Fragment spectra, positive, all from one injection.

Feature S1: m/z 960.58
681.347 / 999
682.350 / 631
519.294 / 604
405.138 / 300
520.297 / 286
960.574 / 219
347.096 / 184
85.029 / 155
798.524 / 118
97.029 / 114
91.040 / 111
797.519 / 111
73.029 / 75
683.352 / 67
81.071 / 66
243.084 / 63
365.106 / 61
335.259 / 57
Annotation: Fragments with one fitting formula: 97.029 C5H5O2+, 91.040 C3H7O3+, 85.029 C4H5O2+, 81.071 C6H9+, 73.029 C3H5O2+. It comes off at 508 s.

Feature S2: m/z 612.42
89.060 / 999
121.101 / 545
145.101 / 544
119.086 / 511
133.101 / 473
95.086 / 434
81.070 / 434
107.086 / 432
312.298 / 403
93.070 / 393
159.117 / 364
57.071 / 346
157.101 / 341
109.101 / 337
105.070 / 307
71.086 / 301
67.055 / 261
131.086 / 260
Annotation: Fragments with one fitting formula: 159.117 C12H15+, 157.101 C12H13+, 145.101 C11H13+, 131.086 C10H11+, 119.086 C9H11+, 109.101 C8H13+, 107.086 C8H11+, 105.070 C8H9+, 95.086 C7H11+, 93.070 C7H9+, 89.060 C4H9O2+, 81.070 C6H9+, 71.086 C5H11+, 67.055 C5H7+, 57.071 C4H9+. Possible markers: 89.060 (polyethylene glycol unit). It comes off at 512 s.

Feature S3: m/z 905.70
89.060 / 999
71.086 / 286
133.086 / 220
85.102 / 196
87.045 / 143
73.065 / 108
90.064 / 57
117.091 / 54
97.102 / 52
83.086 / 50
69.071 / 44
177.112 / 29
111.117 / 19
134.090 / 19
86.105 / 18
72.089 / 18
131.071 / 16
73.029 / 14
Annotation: Likely formula C46H94O15 ([M+NH4]+, ion C46H98NO15+). Class: Organooxygen compounds. What was isolated is the M+1 isotope of that ion. It comes off at 515 s.

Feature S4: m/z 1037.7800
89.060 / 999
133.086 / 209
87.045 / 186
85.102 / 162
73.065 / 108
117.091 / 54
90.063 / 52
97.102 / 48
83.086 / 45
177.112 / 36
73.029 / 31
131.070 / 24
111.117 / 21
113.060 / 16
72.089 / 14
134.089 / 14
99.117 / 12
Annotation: Likely formula C52H106O18 ([M+NH4]+, ion C52H110NO18+). What was isolated is the M+1 isotope of that ion. It comes off at 513 s.

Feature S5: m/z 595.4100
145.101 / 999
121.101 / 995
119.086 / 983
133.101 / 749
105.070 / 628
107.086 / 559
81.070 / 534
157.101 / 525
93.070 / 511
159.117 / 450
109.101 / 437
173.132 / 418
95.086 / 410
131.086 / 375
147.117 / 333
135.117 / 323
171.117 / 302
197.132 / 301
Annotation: Fragments with one fitting formula: 173.132 C13H17+, 171.117 C13H15+, 159.117 C12H15+, 157.101 C12H13+, 145.101 C11H13+, 131.086 C10H11+, 119.086 C9H11+, 109.101 C8H13+, 107.086 C8H11+, 105.070 C8H9+, 95.086 C7H11+, 93.070 C7H9+, 81.070 C6H9+. It comes off at 512 s.

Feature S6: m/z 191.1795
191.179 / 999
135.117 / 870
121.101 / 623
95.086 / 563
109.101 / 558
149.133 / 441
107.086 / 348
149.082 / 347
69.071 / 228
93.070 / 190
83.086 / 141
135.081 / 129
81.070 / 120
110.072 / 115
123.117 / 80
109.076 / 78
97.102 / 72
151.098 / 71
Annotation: Fragments with one fitting formula: 149.133 C11H17+, 123.117 C9H15+, 109.101 C8H13+, 107.086 C8H11+, 97.102 C7H13+, 95.086 C7H11+, 93.070 C7H9+, 83.086 C6H11+, 81.070 C6H9+, 69.071 C5H9+. It comes off at 509 s.

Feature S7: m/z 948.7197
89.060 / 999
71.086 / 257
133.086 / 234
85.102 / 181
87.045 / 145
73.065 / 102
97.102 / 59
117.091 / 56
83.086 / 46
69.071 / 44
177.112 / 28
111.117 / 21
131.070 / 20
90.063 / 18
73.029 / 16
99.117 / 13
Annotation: Fragments with one fitting formula: 117.091 C6H13O2+, 97.102 C7H13+, 89.060 C4H9O2+, 87.045 C4H7O2+, 85.102 C6H13+, 73.065 C4H9O+, 71.086 C5H11+. Possible markers: 89.060 (polyethylene glycol unit). It comes off at 514 s.

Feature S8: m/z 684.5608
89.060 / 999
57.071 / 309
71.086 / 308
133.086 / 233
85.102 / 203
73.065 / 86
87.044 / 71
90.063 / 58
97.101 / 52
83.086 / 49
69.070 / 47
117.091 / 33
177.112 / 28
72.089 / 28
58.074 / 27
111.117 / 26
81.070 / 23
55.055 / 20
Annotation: Fragments with one fitting formula: 97.101 C7H13+, 89.060 C4H9O2+, 87.044 C4H7O2+, 85.102 C6H13+, 73.065 C4H9O+, 71.086 C5H11+, 57.071 C4H9+. Possible markers: 89.060 (polyethylene glycol unit). It comes off at 519 s.

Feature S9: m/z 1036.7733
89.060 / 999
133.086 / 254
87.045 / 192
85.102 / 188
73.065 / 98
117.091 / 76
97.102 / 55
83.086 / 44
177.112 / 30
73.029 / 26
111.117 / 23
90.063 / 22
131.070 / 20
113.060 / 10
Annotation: Fragments with one fitting formula: 117.091 C6H13O2+, 97.102 C7H13+, 89.060 C4H9O2+, 87.045 C4H7O2+, 85.102 C6H13+, 73.065 C4H9O+. Possible markers: 89.060 (polyethylene glycol unit). It comes off at 513 s.

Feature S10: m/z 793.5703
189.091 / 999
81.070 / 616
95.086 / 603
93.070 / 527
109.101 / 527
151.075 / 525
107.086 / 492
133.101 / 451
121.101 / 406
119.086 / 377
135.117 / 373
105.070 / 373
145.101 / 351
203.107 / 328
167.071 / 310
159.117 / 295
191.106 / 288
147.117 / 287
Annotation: Fragments with one fitting formula: 159.117 C12H15+, 145.101 C11H13+, 119.086 C9H11+, 109.101 C8H13+, 107.086 C8H11+, 105.070 C8H9+, 95.086 C7H11+, 93.070 C7H9+, 81.070 C6H9+. It comes off at 509 s.

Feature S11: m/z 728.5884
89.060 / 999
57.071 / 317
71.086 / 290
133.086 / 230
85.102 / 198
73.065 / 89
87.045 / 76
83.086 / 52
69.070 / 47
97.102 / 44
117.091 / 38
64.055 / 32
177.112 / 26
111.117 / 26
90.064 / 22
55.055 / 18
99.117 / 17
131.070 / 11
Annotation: Fragments with one fitting formula: 89.060 C4H9O2+, 87.045 C4H7O2+, 85.102 C6H13+, 83.086 C6H11+, 73.065 C4H9O+, 71.086 C5H11+, 57.071 C4H9+. Possible markers: 89.060 (polyethylene glycol unit). It comes off at 517 s.

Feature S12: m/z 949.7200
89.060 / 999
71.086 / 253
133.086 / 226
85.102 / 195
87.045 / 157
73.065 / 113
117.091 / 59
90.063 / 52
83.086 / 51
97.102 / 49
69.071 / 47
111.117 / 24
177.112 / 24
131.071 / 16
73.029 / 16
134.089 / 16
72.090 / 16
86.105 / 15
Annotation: Likely formula C48H98O16 ([M+NH4]+, ion C48H102NO16+). What was isolated is the M+1 isotope of that ion. It comes off at 514 s.

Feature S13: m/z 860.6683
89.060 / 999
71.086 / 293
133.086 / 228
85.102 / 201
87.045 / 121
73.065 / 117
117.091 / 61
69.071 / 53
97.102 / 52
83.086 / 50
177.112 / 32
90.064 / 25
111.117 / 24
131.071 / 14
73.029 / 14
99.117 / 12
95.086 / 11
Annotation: Fragments with one fitting formula: 117.091 C6H13O2+, 97.102 C7H13+, 89.060 C4H9O2+, 87.045 C4H7O2+, 85.102 C6H13+, 73.065 C4H9O+, 71.086 C5H11+, 69.071 C5H9+. Possible markers: 89.060 (polyethylene glycol unit). It comes off at 515 s.

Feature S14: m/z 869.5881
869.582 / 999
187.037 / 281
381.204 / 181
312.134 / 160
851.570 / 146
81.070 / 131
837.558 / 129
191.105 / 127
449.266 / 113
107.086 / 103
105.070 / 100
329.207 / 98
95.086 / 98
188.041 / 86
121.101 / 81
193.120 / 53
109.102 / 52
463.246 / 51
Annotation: Fragments with one fitting formula: 109.102 C8H13+, 107.086 C8H11+, 105.070 C8H9+, 95.086 C7H11+, 81.070 C6H9+. It comes off at 510 s.

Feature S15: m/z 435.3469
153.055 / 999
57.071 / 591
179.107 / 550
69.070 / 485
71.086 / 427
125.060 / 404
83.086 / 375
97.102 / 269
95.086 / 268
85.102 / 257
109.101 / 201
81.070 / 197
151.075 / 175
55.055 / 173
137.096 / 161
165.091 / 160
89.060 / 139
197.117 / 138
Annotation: Fragments with one fitting formula: 125.060 C7H9O2+, 109.101 C8H13+, 97.102 C7H13+, 95.086 C7H11+, 89.060 C4H9O2+, 85.102 C6H13+, 83.086 C6H11+, 81.070 C6H9+, 71.086 C5H11+, 69.070 C5H9+, 57.071 C4H9+, 55.055 C4H7+. It comes off at 510 s.

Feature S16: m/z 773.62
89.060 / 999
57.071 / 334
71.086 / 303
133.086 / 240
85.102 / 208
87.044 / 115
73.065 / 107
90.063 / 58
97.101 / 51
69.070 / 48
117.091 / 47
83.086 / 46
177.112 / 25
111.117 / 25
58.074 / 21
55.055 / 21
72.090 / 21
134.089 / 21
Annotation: Best ion formula, uncertain: C40H86NO12+. What was isolated is the M+1 isotope of that ion. It comes off at 517 s.

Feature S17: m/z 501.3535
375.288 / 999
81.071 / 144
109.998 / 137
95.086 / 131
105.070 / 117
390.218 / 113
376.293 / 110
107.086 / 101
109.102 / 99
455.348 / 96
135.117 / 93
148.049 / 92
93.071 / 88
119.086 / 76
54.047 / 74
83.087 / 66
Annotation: Fragments with one fitting formula: 119.086 C9H11+, 109.102 C8H13+, 107.086 C8H11+, 105.070 C8H9+, 95.086 C7H11+, 81.071 C6H9+. It comes off at 511 s.

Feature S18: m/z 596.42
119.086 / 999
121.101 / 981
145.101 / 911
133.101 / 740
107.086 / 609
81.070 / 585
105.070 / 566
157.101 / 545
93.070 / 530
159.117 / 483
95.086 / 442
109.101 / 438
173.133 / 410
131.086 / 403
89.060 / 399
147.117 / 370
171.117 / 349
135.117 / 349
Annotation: Fragments with one fitting formula: 173.133 C13H17+, 171.117 C13H15+, 159.117 C12H15+, 157.101 C12H13+, 145.101 C11H13+, 131.086 C10H11+, 119.086 C9H11+, 109.101 C8H13+, 107.086 C8H11+, 105.070 C8H9+, 95.086 C7H11+, 93.070 C7H9+, 89.060 C4H9O2+, 81.070 C6H9+. Possible markers: 89.060 (polyethylene glycol unit). It comes off at 511 s.

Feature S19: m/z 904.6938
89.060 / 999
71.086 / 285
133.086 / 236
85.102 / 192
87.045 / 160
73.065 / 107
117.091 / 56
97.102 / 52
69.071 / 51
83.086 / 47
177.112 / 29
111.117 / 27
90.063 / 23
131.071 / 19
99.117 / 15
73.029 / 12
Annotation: Fragments with one fitting formula: 117.091 C6H13O2+, 97.102 C7H13+, 89.060 C4H9O2+, 87.045 C4H7O2+, 85.102 C6H13+, 73.065 C4H9O+, 71.086 C5H11+, 69.071 C5H9+. Possible markers: 89.060 (polyethylene glycol unit). It comes off at 514 s.

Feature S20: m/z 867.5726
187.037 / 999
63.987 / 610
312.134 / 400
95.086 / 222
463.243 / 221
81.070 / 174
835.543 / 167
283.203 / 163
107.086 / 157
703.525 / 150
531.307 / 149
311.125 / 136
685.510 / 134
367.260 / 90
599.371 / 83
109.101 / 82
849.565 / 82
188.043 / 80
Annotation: Fragments with one fitting formula: 109.101 C8H13+, 107.086 C8H11+, 95.086 C7H11+, 81.070 C6H9+. It comes off at 510 s.

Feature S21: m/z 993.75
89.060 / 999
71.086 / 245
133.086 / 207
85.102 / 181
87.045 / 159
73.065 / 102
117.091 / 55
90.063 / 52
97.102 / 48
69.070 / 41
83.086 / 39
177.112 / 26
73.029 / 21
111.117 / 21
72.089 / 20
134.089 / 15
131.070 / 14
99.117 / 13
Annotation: Likely formula C50H102O17 ([M+NH4]+, ion C50H106NO17+). What was isolated is the M+1 isotope of that ion. It comes off at 513 s.

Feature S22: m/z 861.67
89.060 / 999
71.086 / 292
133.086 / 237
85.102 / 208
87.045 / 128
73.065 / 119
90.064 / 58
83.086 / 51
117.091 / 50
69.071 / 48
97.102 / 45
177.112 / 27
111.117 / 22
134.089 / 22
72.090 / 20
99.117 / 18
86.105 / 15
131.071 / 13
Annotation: Likely formula C44H90O14 ([M+NH4]+, ion C44H94NO14+). What was isolated is the M+1 isotope of that ion. It comes off at 516 s.

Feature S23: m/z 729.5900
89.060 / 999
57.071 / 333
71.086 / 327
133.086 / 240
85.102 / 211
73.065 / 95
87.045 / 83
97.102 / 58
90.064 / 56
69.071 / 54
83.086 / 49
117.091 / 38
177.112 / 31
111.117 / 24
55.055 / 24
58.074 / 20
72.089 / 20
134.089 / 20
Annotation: Tentatively CCCCCCCCCCCCCCCCCCOCCOCCOCCOCCOCCOCCOCCOCCOCCOCCO or a related isomer (C38H78O11, [M+NH4]+). Class: Organooxygen compounds. What was isolated is the M+1 isotope of that ion. It comes off at 518 s.

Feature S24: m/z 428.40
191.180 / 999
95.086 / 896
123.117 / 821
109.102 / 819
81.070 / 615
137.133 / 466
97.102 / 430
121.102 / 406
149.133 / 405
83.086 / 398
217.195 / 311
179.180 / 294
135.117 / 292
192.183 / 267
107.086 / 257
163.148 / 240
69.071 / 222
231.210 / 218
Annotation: Fragments with one fitting formula: 163.148 C12H19+, 149.133 C11H17+, 137.133 C10H17+, 123.117 C9H15+, 109.102 C8H13+, 107.086 C8H11+, 97.102 C7H13+, 95.086 C7H11+, 83.086 C6H11+, 81.070 C6H9+, 69.071 C5H9+. It comes off at 512 s.

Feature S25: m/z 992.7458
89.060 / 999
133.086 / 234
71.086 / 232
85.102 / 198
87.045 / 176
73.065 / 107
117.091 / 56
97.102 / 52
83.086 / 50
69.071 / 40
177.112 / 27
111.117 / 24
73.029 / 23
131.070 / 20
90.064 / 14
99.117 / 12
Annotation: Fragments with one fitting formula: 117.091 C6H13O2+, 97.102 C7H13+, 89.060 C4H9O2+, 87.045 C4H7O2+, 85.102 C6H13+, 83.086 C6H11+, 73.065 C4H9O+, 71.086 C5H11+. Possible markers: 89.060 (polyethylene glycol unit). It comes off at 513 s.

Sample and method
Source: Euphorbiaceae
MS platform: Q-Exactive Plus
Preparation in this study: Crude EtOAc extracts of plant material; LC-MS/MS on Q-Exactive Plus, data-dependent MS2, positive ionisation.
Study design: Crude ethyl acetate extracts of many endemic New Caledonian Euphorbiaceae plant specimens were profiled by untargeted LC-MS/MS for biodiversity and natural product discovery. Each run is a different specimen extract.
Sample metadata: method: Q-Exactive Plus, ddMS2, positive mode; material: plant crude extract; setting: New Caledonia; extract: ethyl acetate
Project: New Caledonian Euphorbiaceae part2
